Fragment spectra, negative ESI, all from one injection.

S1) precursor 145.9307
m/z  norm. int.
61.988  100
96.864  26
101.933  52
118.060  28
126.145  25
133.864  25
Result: Reads as inorganic or metal-containing ion. Confidence 0.65. It comes off at 3.8 min. Energy setting: 35.

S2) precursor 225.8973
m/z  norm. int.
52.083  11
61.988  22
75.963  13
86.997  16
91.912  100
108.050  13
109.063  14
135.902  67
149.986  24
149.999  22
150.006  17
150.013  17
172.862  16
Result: Reads as inorganic or metal-containing ion. A better scan would help confirm this. Confidence 0.78. It comes off at 3.9 min. Energy setting: 35.

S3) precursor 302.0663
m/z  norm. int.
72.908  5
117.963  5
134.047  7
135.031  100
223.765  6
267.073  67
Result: C10H13ClN5O4-; most likely C10H13N5O4 as [M+Cl]-. No structure assigned. Another ion of the same compound would help confirm this. Confidence 0.78. It comes off at 3.9 min. Energy setting: 35.
Fragment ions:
  135.031 C5H3N4O-

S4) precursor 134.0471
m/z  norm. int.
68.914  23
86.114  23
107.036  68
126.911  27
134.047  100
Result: Tentative composition C5H4N5-. It comes off at 3.9 min. Energy setting: 35.

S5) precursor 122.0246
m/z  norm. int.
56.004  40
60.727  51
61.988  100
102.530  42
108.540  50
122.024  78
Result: Composition C6H4NO2-; not identified further. A better scan would help confirm this. Some main peaks are unassigned, so the spectrum may be mixed. It comes off at 3.9 min. Energy setting: 35.

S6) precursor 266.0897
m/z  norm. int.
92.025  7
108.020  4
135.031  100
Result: C10H12N5O4-; most likely C10H13N5O4 as [M-H]-. No structure assigned. Confidence 0.84. It comes off at 3.9 min. Energy setting: 35.
Fragment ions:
  135.031 C5H3N4O-
  108.020 C4H2N3O-
  92.025 C4H2N3-

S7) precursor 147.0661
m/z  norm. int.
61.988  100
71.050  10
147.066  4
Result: Composition C6H11O4-; not identified further. Some main peaks are unassigned, so the spectrum may be mixed. The spectrum may be mixed. It comes off at 3.9 min. Energy setting: 35.

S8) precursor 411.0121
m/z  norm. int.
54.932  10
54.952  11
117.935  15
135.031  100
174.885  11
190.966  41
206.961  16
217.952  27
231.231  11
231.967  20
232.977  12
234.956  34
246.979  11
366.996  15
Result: Reads as inorganic or metal-containing ion. Confidence 0.65. It comes off at 3.9 min. Energy setting: 35.

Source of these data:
Sample origin: Vibrio cholerae
Acquired on: Thermo Fusion Orbitrap
Study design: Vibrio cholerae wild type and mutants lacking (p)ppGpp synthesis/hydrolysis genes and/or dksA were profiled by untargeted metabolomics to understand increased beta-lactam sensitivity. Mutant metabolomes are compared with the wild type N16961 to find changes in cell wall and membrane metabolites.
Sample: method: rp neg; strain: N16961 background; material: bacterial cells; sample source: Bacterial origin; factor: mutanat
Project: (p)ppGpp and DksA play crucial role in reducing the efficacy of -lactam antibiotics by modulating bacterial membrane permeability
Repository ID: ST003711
